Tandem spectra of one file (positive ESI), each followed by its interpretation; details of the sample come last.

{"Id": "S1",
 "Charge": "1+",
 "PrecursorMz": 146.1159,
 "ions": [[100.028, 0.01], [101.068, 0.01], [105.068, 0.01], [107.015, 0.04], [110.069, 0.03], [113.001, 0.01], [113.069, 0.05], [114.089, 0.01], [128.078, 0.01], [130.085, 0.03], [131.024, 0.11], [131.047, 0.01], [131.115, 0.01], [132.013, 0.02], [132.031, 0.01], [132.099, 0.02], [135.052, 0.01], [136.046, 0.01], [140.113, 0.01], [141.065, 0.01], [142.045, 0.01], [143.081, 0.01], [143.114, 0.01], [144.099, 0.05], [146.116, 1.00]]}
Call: Ion formula probably C7H16NO2+. This scan alone may not settle the call. Retention 7.2 min. Energy setting: 9.

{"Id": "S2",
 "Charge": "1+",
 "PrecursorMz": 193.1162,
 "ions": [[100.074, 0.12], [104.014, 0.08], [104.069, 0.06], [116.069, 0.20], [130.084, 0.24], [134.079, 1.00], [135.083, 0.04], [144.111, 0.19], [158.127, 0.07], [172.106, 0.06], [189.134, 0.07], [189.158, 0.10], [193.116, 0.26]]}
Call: Ion formula probably C7H17N2O4+. Another ion of the same compound would help confirm this. Estimated probability 0.69. Retention 7.2 min. Energy setting: 13.
Peaks:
- m/z 193.116 C7H17N2O4+ precursor
- m/z 134.079 C5H12NO3+ (loss of C2H5NO)
- m/z 130.084 C6H12NO2+ (loss of CH5NO2)
- m/z 116.069 C5H10NO2+ (loss of C2H7NO2)
- m/z 104.069 C4H10NO2+ (loss of C3H7NO2)
- m/z 100.074 C5H10NO+ (loss of C2H7NO3)

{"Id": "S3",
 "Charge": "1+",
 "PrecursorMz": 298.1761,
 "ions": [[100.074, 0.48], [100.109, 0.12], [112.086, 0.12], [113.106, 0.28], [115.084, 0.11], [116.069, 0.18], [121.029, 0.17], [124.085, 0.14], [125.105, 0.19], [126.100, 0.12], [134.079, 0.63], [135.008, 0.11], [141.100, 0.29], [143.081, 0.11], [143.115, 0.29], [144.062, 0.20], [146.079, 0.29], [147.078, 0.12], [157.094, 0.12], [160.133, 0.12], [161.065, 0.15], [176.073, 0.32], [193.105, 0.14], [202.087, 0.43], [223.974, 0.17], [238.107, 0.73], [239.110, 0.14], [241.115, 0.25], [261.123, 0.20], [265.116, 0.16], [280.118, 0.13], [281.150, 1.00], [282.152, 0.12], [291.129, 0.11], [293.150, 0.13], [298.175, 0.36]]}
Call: Precursor loses NH3 to 281.150. Fragments with one fitting formula: 160.133 C8H18NO2+, 134.079 C5H12NO3+, 125.105 C7H13N2+, 113.106 C6H13N2+, 112.086 C5H10N3+. Retention 7.2 min. Energy setting: 21.

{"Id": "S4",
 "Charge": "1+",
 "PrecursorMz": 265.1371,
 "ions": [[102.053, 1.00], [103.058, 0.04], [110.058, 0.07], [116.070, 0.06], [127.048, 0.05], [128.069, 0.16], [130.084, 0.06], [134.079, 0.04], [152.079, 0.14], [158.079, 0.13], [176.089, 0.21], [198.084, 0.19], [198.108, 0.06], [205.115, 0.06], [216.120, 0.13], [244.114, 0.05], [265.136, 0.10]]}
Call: Formula candidates: C10H21N2O6+ 0.78. The first would be C10H20N2O6 as [M+H]+. If C10H21N2O6+: fragment formulas: 176.089 C7H14NO4+, 158.079 C7H12NO3+, 128.069 C6H10NO2+, 116.070 C5H10NO2+, 110.058 C6H8NO+, 102.053 C4H8NO2+. Retention 7.2 min. Energy setting: 19.

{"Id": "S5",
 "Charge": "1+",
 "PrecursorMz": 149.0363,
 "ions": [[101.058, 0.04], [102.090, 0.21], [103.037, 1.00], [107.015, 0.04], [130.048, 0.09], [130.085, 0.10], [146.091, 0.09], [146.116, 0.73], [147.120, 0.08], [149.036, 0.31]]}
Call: No annotation. Retention 7.2 min. Energy setting: 9.

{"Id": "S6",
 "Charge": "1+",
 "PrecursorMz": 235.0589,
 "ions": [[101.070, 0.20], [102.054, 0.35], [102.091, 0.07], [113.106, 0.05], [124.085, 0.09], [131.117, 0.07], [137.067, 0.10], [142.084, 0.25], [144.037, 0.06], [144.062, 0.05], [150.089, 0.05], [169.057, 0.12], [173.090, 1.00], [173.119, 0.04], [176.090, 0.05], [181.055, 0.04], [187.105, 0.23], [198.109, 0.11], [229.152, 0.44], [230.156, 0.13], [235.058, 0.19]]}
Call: Fragments with one fitting formula: 173.090 C7H13N2O3+, 102.091 C5H12NO+, 102.054 C4H8NO2+, 101.070 C4H9N2O+. Retention 7.2 min. Energy setting: 16.

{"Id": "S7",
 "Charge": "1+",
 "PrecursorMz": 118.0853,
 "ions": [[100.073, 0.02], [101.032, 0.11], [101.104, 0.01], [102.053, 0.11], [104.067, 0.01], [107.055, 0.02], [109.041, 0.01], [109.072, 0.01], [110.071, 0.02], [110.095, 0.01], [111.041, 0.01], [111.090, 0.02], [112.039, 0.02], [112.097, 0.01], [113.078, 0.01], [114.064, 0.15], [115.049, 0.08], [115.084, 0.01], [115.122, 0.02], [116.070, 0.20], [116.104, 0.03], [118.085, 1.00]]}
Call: Ion formula C5H12NO2+; adduct and structure open. The spectrum may be mixed. Retention 7.3 min. Energy setting: 7.

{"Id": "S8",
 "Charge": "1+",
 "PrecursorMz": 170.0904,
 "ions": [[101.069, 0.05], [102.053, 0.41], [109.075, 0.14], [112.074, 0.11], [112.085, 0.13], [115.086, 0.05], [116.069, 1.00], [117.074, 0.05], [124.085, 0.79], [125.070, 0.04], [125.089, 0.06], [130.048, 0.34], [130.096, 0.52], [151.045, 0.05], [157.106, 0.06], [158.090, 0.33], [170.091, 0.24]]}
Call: C7H12N3O2+; most likely C7H11N3O2 as [M+H]+. No structure assigned. This scan alone may not settle the call. Estimated probability 0.90. Retention 7.3 min. Energy setting: 11.
Peaks:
- m/z 170.091 C7H12N3O2+ precursor
- m/z 125.070 C6H9N2O+ (loss of CH3NO)
- m/z 124.085 C6H10N3+ (loss of CH2O2)
- m/z 116.069 C5H10NO2+ (loss of C2H2N2)
- m/z 115.086 C5H11N2O+ (loss of C2HNO)
- m/z 112.074 C6H10NO+ (loss of CH2N2O)
- m/z 109.075 C6H9N2+ (loss of CH3NO2)
- m/z 101.069 C4H9N2O+ (loss of C3H3NO)
Ranked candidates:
- 1-Methyl-L-histidine, Cn1cnc(CC(N)C(=O)O)c1 as [M+H]+ 0.07
- 3-methylhistidine, C[n+]1c[nH]cc1CC(N)C(=O)O as [M+H]+ 0.04
- not listed 0.89

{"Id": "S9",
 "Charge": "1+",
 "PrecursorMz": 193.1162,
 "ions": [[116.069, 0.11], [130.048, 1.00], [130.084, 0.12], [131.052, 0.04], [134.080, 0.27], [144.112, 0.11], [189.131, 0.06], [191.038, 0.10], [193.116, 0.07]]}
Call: Ion formula probably C7H17N2O4+. The call may need more than this one scan. Estimated probability 0.53. Retention 7.3 min. Energy setting: 13.
Peaks:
- m/z 193.116 C7H17N2O4+ precursor
- m/z 134.080 C5H12NO3+ (loss of C2H5NO)
- m/z 130.048 C5H8NO3+ (loss of C2H9NO)
- m/z 116.069 C5H10NO2+ (loss of C2H7NO2)
Ranked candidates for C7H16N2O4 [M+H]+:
- NC(=O)CCNC(CO)(CO)CO 0.22
- not listed 0.78

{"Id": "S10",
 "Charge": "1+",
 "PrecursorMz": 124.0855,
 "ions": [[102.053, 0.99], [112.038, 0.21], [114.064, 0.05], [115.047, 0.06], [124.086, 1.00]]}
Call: Ion formula C6H10N3+; adduct and structure open. May be an in-source fragment. Much of the strong signal is not assigned to this ion. Retention 7.4 min. Energy setting: 7.

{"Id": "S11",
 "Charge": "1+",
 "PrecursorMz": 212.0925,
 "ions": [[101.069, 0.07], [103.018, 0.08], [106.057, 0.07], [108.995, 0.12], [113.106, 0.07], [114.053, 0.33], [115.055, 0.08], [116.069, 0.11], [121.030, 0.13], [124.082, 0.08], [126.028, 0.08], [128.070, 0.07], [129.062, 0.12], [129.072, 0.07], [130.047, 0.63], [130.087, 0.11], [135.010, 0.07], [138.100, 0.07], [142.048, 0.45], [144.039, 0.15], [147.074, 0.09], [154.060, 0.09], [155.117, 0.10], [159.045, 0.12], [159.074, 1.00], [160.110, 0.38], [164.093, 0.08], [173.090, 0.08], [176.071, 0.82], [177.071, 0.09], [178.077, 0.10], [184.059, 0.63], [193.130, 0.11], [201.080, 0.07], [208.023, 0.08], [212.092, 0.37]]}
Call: Precursor loses 2 H2O to 176.071, C3H9NO2 to 121.030. Fragments with one fitting formula: 128.070 C6H10NO2+. Retention 7.4 min. Energy setting: 14.5.

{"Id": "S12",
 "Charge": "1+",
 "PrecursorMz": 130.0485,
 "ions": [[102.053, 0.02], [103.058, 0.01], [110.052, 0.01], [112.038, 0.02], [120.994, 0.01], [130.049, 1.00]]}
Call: Ion formula C5H8NO3+; adduct and structure open. This scan alone may not settle the call. Retention 7.5 min. Energy setting: 8.

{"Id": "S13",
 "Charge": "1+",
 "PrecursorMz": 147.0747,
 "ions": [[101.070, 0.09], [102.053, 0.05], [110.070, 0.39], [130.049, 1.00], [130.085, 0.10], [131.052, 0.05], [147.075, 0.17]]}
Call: Ion formula probably C5H11N2O3+. Another ion of the same compound would help confirm this. Estimated probability 0.89. Retention 7.5 min. Energy setting: 9.3.
Peaks:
- m/z 147.075 C5H11N2O3+ precursor
- m/z 130.049 C5H8NO3+ (loss of NH3)
- m/z 102.053 C4H8NO2+ (loss of CH3NO)
- m/z 101.070 C4H9N2O+ (loss of CH2O2)

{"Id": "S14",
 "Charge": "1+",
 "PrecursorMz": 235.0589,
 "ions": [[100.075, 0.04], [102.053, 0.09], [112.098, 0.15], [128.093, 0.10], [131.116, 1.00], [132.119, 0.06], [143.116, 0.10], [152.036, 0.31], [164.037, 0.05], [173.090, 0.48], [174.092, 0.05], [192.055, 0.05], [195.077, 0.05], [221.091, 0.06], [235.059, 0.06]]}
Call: Fragments with one fitting formula: 173.090 C7H13N2O3+, 102.053 C4H8NO2+. Retention 7.5 min. Energy setting: 16.

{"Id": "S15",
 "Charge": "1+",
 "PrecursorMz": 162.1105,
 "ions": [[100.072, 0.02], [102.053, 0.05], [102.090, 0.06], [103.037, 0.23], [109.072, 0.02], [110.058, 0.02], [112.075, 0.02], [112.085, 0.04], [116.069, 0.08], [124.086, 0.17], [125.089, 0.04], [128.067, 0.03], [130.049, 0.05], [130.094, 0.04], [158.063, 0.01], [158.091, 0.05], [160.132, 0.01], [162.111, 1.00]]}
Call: Ion formula C7H16NO3+; adduct and structure open. This scan alone may not settle the call. Retention 7.5 min. Energy setting: 10.5.

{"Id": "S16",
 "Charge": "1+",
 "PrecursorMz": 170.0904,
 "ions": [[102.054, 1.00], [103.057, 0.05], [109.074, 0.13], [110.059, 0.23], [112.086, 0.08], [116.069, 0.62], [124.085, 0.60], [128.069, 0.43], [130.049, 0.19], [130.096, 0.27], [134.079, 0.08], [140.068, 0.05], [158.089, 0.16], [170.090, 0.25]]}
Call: C7H12N3O2+; most likely C7H11N3O2 as [M+H]+. No structure assigned. This scan alone may not settle the call. Estimated probability 0.90. Retention 7.5 min. Energy setting: 11.
Peaks:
- m/z 170.090 C7H12N3O2+ precursor
- m/z 128.069 C6H10NO2+ (loss of CH2N2)
- m/z 124.085 C6H10N3+ (loss of CH2O2)
- m/z 116.069 C5H10NO2+ (loss of C2H2N2)
- m/z 112.086 C5H10N3+ (loss of C2H2O2)
- m/z 110.059 C6H8NO+ (loss of CH4N2O)
- m/z 109.074 C6H9N2+ (loss of CH3NO2)
- m/z 102.054 C4H8NO2+ (loss of C3H4N2)
Ranked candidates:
- 1-Methyl-L-histidine, Cn1cnc(CC(N)C(=O)O)c1 as [M+H]+ 0.07
- 3-methylhistidine, C[n+]1c[nH]cc1CC(N)C(=O)O as [M+H]+ 0.04
- not listed 0.89

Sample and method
Sample origin: Homo sapiens
Mass spectrometer: Agilent 6550 QTOF
Method: HILIC positive mode
Material: follicular fluid
This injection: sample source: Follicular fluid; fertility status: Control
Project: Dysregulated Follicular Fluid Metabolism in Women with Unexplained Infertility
